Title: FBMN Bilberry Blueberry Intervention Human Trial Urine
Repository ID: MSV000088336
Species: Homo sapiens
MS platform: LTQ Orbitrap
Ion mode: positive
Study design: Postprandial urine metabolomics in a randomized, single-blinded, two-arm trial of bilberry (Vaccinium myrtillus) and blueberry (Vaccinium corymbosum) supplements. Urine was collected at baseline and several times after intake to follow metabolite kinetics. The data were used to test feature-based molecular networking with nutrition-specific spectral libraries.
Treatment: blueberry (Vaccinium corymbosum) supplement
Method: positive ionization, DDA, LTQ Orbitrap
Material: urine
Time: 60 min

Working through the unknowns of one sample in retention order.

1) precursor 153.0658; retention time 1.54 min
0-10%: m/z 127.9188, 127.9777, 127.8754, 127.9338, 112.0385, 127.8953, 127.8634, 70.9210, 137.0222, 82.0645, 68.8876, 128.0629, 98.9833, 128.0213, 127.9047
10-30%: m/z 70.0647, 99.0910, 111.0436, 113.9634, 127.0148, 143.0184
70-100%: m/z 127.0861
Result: Composition C7H9N2O2+; not identified further. Much of the strong signal is not assigned to this ion.

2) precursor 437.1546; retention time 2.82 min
0-10%: m/z 128.0058, 307.6749, 127.9849, 127.9950, 127.9342, 156.9765, 191.1463, 128.0379, 127.9417, 348.9160, 383.8411
10-30%: m/z 143.0307, 127.9527, 191.1822, 191.1076, 191.2430, 191.1249, 262.8167, 343.2699, 191.0907 [C8H15O5+], 128.0586
70-100%: m/z 261.1226 [C14H17N2O3+]
Result: Ion formula probably C20H25N2O9+.

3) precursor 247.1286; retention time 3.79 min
0-10%: m/z 191.0630, 127.9145, 191.1417, 127.9745, 127.9338, 68.8933, 191.2351, 199.8040, 191.0994, 143.0300, 68.8808, 132.1011 [C6H14NO2+], 70.9212, 128.0609, 127.9952, 128.0183, 127.9043, 127.9583, 191.1705
10-30%: m/z 229.1176 [C10H17N2O4+ loss of H2O], 223.9991
70-100%: m/z 201.1229 [C9H17N2O3+ loss of CH2O2]
Result: Ion C10H19N2O5+, likely [M+H]+ of C10H18N2O5; structure open. Likely class: Carboxylic acids and derivatives.

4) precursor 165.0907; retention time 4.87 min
0-10%: m/z 127.8979, 137.0954 [C9H13O+ loss of CO], 93.0694 [C7H9+ loss of C3H4O2], 127.8821, 127.9927, 143.0335, 70.9216, 51.9143, 127.8720, 128.0341, 128.0238, 68.8951, 76.9203, 123.0796 [C8H11O+ loss of C2H2O], 127.9548, 127.9813
10-30%: m/z 79.0537 [C6H7+ loss of C4H6O2], 121.1007 [C9H13+ loss of CO2], 127.9373
30-70%: m/z 147.0800 [C10H11O+ loss of H2O], 119.0852 [C9H11+ loss of CH2O2]
70-100%: m/z 123.0437 [C7H7O2+ loss of C3H6]
Result: Ion C10H13O2+, likely [M+H]+ of C10H12O2; structure open.

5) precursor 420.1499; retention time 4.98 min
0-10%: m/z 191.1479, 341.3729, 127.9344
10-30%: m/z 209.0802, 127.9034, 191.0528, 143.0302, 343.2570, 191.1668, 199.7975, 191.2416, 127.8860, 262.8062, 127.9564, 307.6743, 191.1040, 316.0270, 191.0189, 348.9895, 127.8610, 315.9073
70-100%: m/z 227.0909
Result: Ion C17H26NO11+, likely [M+NH4]+ of C17H22O11; structure open. Much of the strong signal is not assigned to this ion.

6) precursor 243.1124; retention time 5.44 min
0-10%: m/z 128.0163, 143.0324, 191.1794, 191.2383, 191.1191, 127.9413, 68.9206, 191.1481, 128.0667, 68.9044, 199.8014, 68.8994, 68.9373, 127.9813, 156.9797, 191.1035, 125.0702 [C6H9N2O+], 191.1339, 68.9116, 127.9586
10-30%: m/z 68.8824
70-100%: m/z 215.1173 [C13H15N2O+ loss of CO]
Result: Ion C14H15N2O2+, likely [M+H]+ of C14H14N2O2; structure open.

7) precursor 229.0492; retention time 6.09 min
10-30%: m/z 68.8928, 127.9629, 173.0543, 191.1429, 191.1078, 68.9096, 143.0198, 191.1242
30-70%: m/z 157.0644 [C11H9O+ loss of C2O3]
70-100%: m/z 185.0593 [C12H9O2+ loss of CO2]
Result: [M+H]+ of C13H8O4; best candidate, uncertain: Urolithin, O=c1oc2cc(O)ccc2c2ccc(O)cc12.
Ranked candidates for C13H8O4 [M+H]+: Urolithin, O=c1oc2cc(O)ccc2c2ccc(O)cc12 53% | benzo[g][1]benzofuran-2-yl hydrogen carbonate, O=C(O)Oc1cc2ccc3ccccc3c2o1 7% | something else 40%

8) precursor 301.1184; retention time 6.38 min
0-10%: m/z 191.0794, 191.1948, 127.9209, 191.0445 [C9H7N2O3+], 241.0974 [C14H13N2O2+ loss of C2H4O2], 262.8100, 143.0286, 257.0333, 127.8793, 191.1337
30-70%: m/z 283.1072 [C16H15N2O3+ loss of H2O], 257.1281 [C15H17N2O2+ loss of CO2]
70-100%: m/z 255.1122 [C15H15N2O2+ loss of CH2O2]
Result: Ion C16H17N2O4+, likely [M+H]+ of C16H16N2O4; structure open.

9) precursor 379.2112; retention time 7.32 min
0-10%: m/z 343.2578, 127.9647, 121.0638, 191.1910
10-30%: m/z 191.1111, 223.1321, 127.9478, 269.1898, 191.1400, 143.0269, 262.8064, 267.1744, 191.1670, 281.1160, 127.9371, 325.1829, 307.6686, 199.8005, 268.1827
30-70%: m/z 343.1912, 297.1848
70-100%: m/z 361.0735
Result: Ion C21H31O6+, likely [M+H]+ of C21H30O6; structure open. Much of the strong signal is not assigned to this ion.

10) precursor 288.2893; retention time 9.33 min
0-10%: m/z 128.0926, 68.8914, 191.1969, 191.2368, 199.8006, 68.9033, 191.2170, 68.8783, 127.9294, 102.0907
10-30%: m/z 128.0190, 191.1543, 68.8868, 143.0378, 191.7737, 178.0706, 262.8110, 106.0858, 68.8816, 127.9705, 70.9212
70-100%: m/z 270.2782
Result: Composition C17H38NO2+; not identified further.
